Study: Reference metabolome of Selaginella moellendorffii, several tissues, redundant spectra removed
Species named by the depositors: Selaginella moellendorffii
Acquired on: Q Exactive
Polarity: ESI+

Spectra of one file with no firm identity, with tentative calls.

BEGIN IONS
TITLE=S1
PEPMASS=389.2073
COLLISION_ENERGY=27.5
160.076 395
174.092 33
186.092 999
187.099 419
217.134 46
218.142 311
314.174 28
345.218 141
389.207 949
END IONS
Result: Likely formula C21H28N2O5 ([M+H]+, ion C21H29N2O5+). Class: Indoles and derivatives.
Peak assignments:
160.076: C10H10NO+
186.092: C12H12NO+
187.099: C12H13NO+•
217.134: C13H17N2O+
218.142: C13H18N2O+•
345.218: C20H29N2O3+ (CO2 lost)
389.207: C21H29N2O5+ (precursor)

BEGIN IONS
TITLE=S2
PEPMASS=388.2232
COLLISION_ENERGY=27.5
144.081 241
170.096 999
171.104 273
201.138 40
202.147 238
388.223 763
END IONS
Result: Best ion formula, uncertain: C21H30N3O4+.
Peak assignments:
144.081: C10H10N+
170.096: C12H12N+
171.104: C12H13N+•
201.138: C13H17N2+
202.147: C13H18N2+•
388.223: C21H30N3O4+ (precursor)

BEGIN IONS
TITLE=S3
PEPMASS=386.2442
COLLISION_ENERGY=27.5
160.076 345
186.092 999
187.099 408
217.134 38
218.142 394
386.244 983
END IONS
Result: Likely formula C22H31N3O3 ([M+H]+, ion C22H32N3O3+).
Candidates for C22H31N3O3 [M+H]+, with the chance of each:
Cc1ccc2ccc(=O)n(CCN3CCC(NC(=O)OC(C)(C)C)CC3)c2c1: 0.15
not listed: 0.85
Peak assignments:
160.076: C10H10NO+
186.092: C12H12NO+
187.099: C12H13NO+•
218.142: C13H18N2O+•
386.244: C22H32N3O3+ (precursor)

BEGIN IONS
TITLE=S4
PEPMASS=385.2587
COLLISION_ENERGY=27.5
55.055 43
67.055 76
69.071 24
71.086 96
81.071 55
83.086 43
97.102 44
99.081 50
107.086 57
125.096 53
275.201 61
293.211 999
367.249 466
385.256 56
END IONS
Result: A weak lead: MG 18:3;O2, C21H36O6, [M+H]+.
Peak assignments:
55.055: C4H7+
67.055: C5H7+
71.086: C5H11+
81.071: C6H9+
83.086: C6H11+
97.102: C7H13+
99.081: C6H11O+
107.086: C8H11+
125.096: C8H13O+
275.201: C18H27O2+
293.211: C18H29O3+ (C3H8O3 lost)
367.249: C21H35O5+ (H2O lost)
385.256: C21H37O6+ (precursor)

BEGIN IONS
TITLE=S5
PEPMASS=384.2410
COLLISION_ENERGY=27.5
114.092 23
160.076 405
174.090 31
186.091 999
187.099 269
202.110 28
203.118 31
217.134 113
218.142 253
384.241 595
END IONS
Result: Unassigned.

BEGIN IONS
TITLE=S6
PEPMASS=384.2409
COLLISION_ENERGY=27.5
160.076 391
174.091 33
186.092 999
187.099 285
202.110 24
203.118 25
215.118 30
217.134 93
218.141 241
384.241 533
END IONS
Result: Unassigned.

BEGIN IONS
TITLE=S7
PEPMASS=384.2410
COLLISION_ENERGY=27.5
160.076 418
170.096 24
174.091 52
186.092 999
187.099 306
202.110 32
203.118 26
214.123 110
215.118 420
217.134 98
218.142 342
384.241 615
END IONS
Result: Not annotated.

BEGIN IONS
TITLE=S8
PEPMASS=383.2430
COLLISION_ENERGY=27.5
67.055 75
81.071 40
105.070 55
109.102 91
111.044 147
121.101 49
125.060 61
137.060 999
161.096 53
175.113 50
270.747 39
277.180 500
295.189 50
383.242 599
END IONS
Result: Likely formula C21H34O6 ([M+H]+, ion C21H35O6+).
Peak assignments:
67.055: C5H7+
81.071: C6H9+
105.070: C8H9+
109.102: C8H13+
111.044: C6H7O2+
121.101: C9H13+
125.060: C7H9O2+
137.060: C8H9O2+
161.096: C11H13O+
175.113: C12H15O+
277.180: C17H25O3+
383.242: C21H35O6+ (precursor)

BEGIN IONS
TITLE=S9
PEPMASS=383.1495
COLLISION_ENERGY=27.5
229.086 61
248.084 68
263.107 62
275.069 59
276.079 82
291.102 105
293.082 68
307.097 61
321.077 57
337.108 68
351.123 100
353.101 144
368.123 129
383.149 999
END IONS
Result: The ion is C22H23O6+.
Peak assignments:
229.086: C14H13O3+
248.084: C17H12O2+•
263.107: C18H15O2+
276.079: C18H12O3+•
291.102: C19H15O3+ (C3H8O3 lost)
293.082: C18H13O4+ (C4H10O2 lost)
307.097: C19H15O4+ (C3H8O2 lost)
321.077: C19H13O5+ (C3H10O lost)
337.108: C20H17O5+ (C2H6O lost)
351.123: C21H19O5+ (CH4O lost)
383.149: C22H23O6+ (precursor)

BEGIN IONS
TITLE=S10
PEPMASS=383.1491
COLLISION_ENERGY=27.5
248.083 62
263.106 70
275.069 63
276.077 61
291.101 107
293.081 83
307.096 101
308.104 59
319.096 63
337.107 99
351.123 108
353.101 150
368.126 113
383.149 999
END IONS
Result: Likely formula C22H22O6 ([M+H]+, ion C22H23O6+).
Candidates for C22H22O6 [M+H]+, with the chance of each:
COc1cc(-c2cccc(-c3cc(OC)c(O)c(OC)c3)c2)cc(OC)c1O: 0.15
Rickenyl A, COc1ccc(-c2c(O)c(O)c(-c3ccc(OC)cc3)c(OC)c2OC)cc1: 0.11
Rickenyl C, COc1ccc(-c2c(O)c(OC)c(-c3ccc(OC)cc3)c(OC)c2O)cc1: 0.08
not listed: 0.66
Peak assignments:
248.083: C17H12O2+•
263.106: C18H15O2+
291.101: C19H15O3+ (C3H8O3 lost)
293.081: C18H13O4+ (C4H10O2 lost)
307.096: C19H15O4+ (C3H8O2 lost)
308.104: C19H16O4+•
319.096: C20H15O4+ (C2H8O2 lost)
337.107: C20H17O5+ (C2H6O lost)
351.123: C21H19O5+ (CH4O lost)
368.126: C21H20O6+•
383.149: C22H23O6+ (precursor)

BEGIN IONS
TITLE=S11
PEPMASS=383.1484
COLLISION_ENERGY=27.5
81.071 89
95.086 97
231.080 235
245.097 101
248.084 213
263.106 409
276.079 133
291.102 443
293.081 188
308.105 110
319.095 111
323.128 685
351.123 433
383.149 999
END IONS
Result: Likely formula C22H22O6 ([M+H]+, ion C22H23O6+).
Candidates, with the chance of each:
COc1cc(-c2c(C)c(COC(C)=O)cc3cc(OC)c(O)cc23)ccc1O as [M+H]+ (in silico): 0.07
COc1cc(C2Oc3c(OC)cc(C=CCO)cc3C2COC(C)=O)ccc1O as [M+H-H2O]+ (in silico): 0.03
not listed: 0.90
Peak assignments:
81.071: C6H9+
95.086: C7H11+
231.080: C17H11O+
245.097: C18H13O+
248.084: C17H12O2+•
263.106: C18H15O2+
276.079: C18H12O3+•
291.102: C19H15O3+ (C3H8O3 lost)
293.081: C18H13O4+ (C4H10O2 lost)
308.105: C19H16O4+•
323.128: C20H19O4+ (C2H4O2 lost)
351.123: C21H19O5+ (CH4O lost)
383.149: C22H23O6+ (precursor)

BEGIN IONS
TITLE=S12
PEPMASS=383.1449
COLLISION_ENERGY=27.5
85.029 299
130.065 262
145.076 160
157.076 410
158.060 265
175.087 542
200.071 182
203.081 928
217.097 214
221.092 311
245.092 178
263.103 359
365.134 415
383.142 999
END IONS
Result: Precursor loses H2O to 365.134, C6H10O5 to 221.092, C6H12O6 to 203.081. Candidate ion formulas, none certain: C17H23N2O8+ (score 0.87, explains 82%). The first would be C17H22N2O8 as [M+H]+. Assuming C17H23N2O8+: fragment formulas: 365.134 C17H21N2O7+, 263.103 C13H15N2O4+, 245.092 C13H13N2O3+, 221.092 C11H13N2O3+, 217.097 C12H13N2O2+, 203.081 C11H11N2O2+, 200.071 C12H10NO2+, 175.087 C10H11N2O+, 158.060 C10H8NO+, 157.076 C10H9N2+, 145.076 C9H9N2+, 130.065 C9H8N+, 85.029 C4H5O2+.

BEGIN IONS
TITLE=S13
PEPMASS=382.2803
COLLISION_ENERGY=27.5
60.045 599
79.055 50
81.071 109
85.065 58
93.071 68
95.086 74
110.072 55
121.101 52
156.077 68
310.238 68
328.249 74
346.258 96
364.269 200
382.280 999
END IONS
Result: Likely formula C18H39NO7 ([M+H]+, ion C18H40NO7+).
Peak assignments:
60.045: C2H6NO+
79.055: C6H7+
81.071: C6H9+
85.065: C5H9O+
93.071: C7H9+
95.086: C7H11+
121.101: C9H13+
310.238: C18H32NO3+ (H8O4 lost)
328.249: C18H34NO4+ (3 H2O lost)
346.258: C18H36NO5+ (2 H2O lost)
364.269: C18H38NO6+ (H2O lost)
382.280: C18H40NO7+ (precursor)

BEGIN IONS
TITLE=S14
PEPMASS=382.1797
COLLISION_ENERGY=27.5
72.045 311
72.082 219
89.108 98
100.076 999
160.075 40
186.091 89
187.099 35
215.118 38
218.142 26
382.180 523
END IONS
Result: Likely formula C18H27N3O4S ([M+H]+, ion C18H28N3O4S+).
Candidates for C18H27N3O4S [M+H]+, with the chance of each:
CC1CCN(S(=O)(=O)c2ccc(NC(=O)CN3CCOCC3)cc2)CC1: 0.05
Cc1ccc(S(=O)(=O)N2CCN(C(=O)CCN3CCOCC3)CC2)cc1: 0.04
Cc1ccc(S(=O)(=O)N2CCN(C(=O)CN3CCOCC3)CC2)cc1C: 0.03
not listed: 0.88
Peak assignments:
72.045: C3H6NO+
72.082: C4H10N+
89.108: C4H13N2+
100.076: C5H10NO+
160.075: C10H10NO+
186.091: C12H12NO+
382.180: C18H28N3O4S+ (precursor)

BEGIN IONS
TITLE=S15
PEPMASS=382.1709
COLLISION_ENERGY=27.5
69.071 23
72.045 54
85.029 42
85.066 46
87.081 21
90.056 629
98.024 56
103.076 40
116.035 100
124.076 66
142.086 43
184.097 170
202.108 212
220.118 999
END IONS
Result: Tentatively CC(C)(COC1OC(CO)C(O)C(O)C1O)C(O)C(=O)NCCC(=O)O or a related isomer (C15H27NO10, [M+H]+).
Candidates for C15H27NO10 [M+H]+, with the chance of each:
CC(C)(COC1OC(CO)C(O)C(O)C1O)C(O)C(=O)NCCC(=O)O: 0.23
not listed: 0.77
Peak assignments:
72.045: C3H6NO+
85.029: C4H5O2+
85.066: C5H9O+
90.056: C3H8NO2+
98.024: C4H4NO2+
103.076: C5H11O2+
116.035: C4H6NO3+
124.076: C7H10NO+
142.086: C7H12NO2+
184.097: C9H14NO3+
202.108: C9H16NO4+
220.118: C9H18NO5+

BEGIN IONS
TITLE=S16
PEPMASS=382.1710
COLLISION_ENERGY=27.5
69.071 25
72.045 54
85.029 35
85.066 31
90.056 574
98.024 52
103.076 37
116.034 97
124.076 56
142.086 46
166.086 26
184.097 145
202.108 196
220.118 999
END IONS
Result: Tentatively CC(C)(COC1OC(CO)C(O)C(O)C1O)C(O)C(=O)NCCC(=O)O or a related isomer (C15H27NO10, [M+H]+).
Candidates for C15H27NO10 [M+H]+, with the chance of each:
CC(C)(COC1OC(CO)C(O)C(O)C1O)C(O)C(=O)NCCC(=O)O: 0.23
not listed: 0.77
Peak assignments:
72.045: C3H6NO+
90.056: C3H8NO2+
98.024: C4H4NO2+
116.034: C4H6NO3+
124.076: C7H10NO+
142.086: C7H12NO2+
184.097: C9H14NO3+
202.108: C9H16NO4+
220.118: C9H18NO5+

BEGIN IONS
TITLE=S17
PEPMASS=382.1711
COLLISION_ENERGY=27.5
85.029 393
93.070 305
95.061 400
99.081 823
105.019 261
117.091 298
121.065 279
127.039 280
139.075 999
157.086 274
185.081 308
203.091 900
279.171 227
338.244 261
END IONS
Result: Likely formula C15H24O10 ([M+NH4]+, ion C15H28NO10+).
Peak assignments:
85.029: C4H5O2+
93.070: C7H9+
99.081: C6H11O+
105.019: C3H5O4+
117.091: C6H13O2+
121.065: C8H9O+
127.039: C6H7O3+
139.075: C8H11O2+
157.086: C8H13O3+
185.081: C9H13O4+
203.091: C9H15O5+

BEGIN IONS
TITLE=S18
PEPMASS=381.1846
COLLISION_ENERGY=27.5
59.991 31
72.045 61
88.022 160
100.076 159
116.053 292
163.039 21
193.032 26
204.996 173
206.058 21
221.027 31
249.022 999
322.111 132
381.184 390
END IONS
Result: Precursor loses C3H9N to 322.111. Candidate ion formulas, none certain: C19H29N2O4S+ (score 0.59, explains 66%). The first would be C19H28N2O4S as [M+H]+. Assuming C19H29N2O4S+: fragment formulas: 322.111 C16H20NO4S+, 116.053 C5H10NS+, 100.076 C5H10NO+, 88.022 C3H6NS+, 72.045 C3H6NO+.

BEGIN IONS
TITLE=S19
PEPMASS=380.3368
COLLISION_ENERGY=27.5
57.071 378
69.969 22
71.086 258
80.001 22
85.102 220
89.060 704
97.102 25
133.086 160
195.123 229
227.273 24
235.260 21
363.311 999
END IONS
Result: [M+NH4]+ of C20H42O5; probably 3,6,9,12-Tetraoxatetracosan-1-ol, CCCCCCCCCCCCOCCOCCOCCOCCO or a near isomer.
Candidates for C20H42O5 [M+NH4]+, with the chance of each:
3,6,9,12-Tetraoxatetracosan-1-ol, CCCCCCCCCCCCOCCOCCOCCOCCO: 0.77
2-[2-[2-[2-(9-methylundecoxy)ethoxy]ethoxy]ethoxy]ethanol, CCC(C)CCCCCCCCOCCOCCOCCOCCO: 0.03
2-[2-[2-[2-(10-methylundecoxy)ethoxy]ethoxy]ethoxy]ethanol, CC(C)CCCCCCCCCOCCOCCOCCOCCO: 0.03
not listed: 0.17
Peak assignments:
57.071: C4H9+
71.086: C5H11+
85.102: C6H13+
195.123: C8H19O5+
363.311: C20H43O5+ (NH3 lost)

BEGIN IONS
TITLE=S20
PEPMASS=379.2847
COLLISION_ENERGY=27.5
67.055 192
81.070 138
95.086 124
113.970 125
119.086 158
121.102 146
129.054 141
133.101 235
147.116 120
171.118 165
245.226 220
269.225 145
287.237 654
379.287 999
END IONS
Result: Likely formula C23H38O4 ([M+H]+, ion C23H39O4+).
Peak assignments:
67.055: C5H7+
81.070: C6H9+
95.086: C7H11+
119.086: C9H11+
121.102: C9H13+
129.054: C6H9O3+
133.101: C10H13+
171.118: C13H15+
287.237: C20H31O+ (C3H8O3 lost)
379.287: C23H39O4+ (precursor)

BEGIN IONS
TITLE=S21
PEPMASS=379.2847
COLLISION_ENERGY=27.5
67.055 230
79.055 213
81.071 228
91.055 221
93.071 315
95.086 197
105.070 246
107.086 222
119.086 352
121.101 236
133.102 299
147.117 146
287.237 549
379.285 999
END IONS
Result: Likely formula C23H38O4 ([M+H]+, ion C23H39O4+). Class: Glycerolipids.
Peak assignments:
67.055: C5H7+
79.055: C6H7+
81.071: C6H9+
91.055: C7H7+
93.071: C7H9+
95.086: C7H11+
105.070: C8H9+
107.086: C8H11+
119.086: C9H11+
121.101: C9H13+
133.102: C10H13+
147.117: C11H15+
287.237: C20H31O+ (C3H8O3 lost)
379.285: C23H39O4+ (precursor)

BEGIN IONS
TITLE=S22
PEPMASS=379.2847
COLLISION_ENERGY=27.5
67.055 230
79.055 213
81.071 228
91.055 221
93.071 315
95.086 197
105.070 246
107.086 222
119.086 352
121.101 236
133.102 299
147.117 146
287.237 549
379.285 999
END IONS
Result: Likely formula C23H38O4 ([M+H]+, ion C23H39O4+). Class: Glycerolipids.
Peak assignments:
67.055: C5H7+
79.055: C6H7+
81.071: C6H9+
91.055: C7H7+
93.071: C7H9+
95.086: C7H11+
105.070: C8H9+
107.086: C8H11+
119.086: C9H11+
121.101: C9H13+
133.102: C10H13+
147.117: C11H15+
287.237: C20H31O+ (C3H8O3 lost)
379.285: C23H39O4+ (precursor)

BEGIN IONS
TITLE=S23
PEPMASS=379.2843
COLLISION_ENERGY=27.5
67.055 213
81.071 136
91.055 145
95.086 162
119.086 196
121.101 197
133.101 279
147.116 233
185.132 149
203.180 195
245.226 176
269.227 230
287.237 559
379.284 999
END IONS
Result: A weak lead: MG 20:4, C23H38O4, [M+H]+.
Peak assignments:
67.055: C5H7+
81.071: C6H9+
91.055: C7H7+
95.086: C7H11+
119.086: C9H11+
121.101: C9H13+
133.101: C10H13+
147.116: C11H15+
185.132: C14H17+
203.180: C15H23+
245.226: C18H29+
269.227: C20H29+
287.237: C20H31O+ (C3H8O3 lost)
379.284: C23H39O4+ (precursor)

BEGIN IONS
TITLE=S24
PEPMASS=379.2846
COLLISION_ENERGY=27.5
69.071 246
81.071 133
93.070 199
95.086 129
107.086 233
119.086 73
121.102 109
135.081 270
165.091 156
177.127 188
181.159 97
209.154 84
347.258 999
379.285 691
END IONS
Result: Likely formula C23H38O4 ([M+H]+, ion C23H39O4+).
Peak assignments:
69.071: C5H9+
81.071: C6H9+
93.070: C7H9+
95.086: C7H11+
107.086: C8H11+
119.086: C9H11+
121.102: C9H13+
135.081: C9H11O+
165.091: C10H13O2+
177.127: C12H17O+
181.159: C12H21O+
209.154: C13H21O2+
347.258: C22H35O3+ (CH4O lost)
379.285: C23H39O4+ (precursor)

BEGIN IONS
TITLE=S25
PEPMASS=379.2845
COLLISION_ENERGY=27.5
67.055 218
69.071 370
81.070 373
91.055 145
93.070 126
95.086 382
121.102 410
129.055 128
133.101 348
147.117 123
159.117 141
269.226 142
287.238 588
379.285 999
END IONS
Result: Likely the lipid MG 20:4 (C23H38O4, [M+H]+).
Peak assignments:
67.055: C5H7+
69.071: C5H9+
81.070: C6H9+
91.055: C7H7+
93.070: C7H9+
95.086: C7H11+
121.102: C9H13+
129.055: C6H9O3+
133.101: C10H13+
147.117: C11H15+
159.117: C12H15+
269.226: C20H29+
287.238: C20H31O+ (C3H8O3 lost)
379.285: C23H39O4+ (precursor)

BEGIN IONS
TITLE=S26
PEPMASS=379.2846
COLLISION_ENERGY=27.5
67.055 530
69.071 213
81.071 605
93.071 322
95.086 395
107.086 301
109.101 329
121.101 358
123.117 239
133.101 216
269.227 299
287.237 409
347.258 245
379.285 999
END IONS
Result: A weak lead: MG 20:4, C23H38O4, [M+H]+.
Peak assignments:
67.055: C5H7+
69.071: C5H9+
81.071: C6H9+
93.071: C7H9+
95.086: C7H11+
107.086: C8H11+
109.101: C8H13+
121.101: C9H13+
123.117: C9H15+
133.101: C10H13+
269.227: C20H29+
287.237: C20H31O+ (C3H8O3 lost)
347.258: C22H35O3+ (CH4O lost)
379.285: C23H39O4+ (precursor)

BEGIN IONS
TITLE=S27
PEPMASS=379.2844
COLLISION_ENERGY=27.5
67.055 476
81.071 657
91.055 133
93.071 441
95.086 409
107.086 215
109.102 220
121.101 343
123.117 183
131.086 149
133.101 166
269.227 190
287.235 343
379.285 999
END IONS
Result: A weak lead: MG 20:4, C23H38O4, [M+H]+.
Peak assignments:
67.055: C5H7+
81.071: C6H9+
91.055: C7H7+
93.071: C7H9+
95.086: C7H11+
107.086: C8H11+
109.102: C8H13+
121.101: C9H13+
123.117: C9H15+
131.086: C10H11+
133.101: C10H13+
269.227: C20H29+
379.285: C23H39O4+ (precursor)

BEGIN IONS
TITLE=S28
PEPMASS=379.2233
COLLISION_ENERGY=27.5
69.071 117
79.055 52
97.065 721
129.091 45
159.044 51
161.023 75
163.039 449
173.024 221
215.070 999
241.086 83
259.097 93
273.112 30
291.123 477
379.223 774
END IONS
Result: Likely formula C20H30N2O5 ([M+H]+, ion C20H31N2O5+).
Peak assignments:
69.071: C5H9+
79.055: C6H7+
97.065: C6H9O+
129.091: C7H13O2+
159.044: C10H7O2+
161.023: C9H5O3+
163.039: C9H7O3+
291.123: C16H19O5+ (C4H12N2 lost)
379.223: C20H31N2O5+ (precursor)

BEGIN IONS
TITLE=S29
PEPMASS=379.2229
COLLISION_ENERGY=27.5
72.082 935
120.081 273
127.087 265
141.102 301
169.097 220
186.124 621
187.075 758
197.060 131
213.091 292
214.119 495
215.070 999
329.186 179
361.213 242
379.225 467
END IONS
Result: Precursor loses H2O to 361.213. By mass alone: 169.097 C8H13N2O2+, 141.102 C7H13N2O+, 127.087 C6H11N2O+, 120.081 C8H10N+.
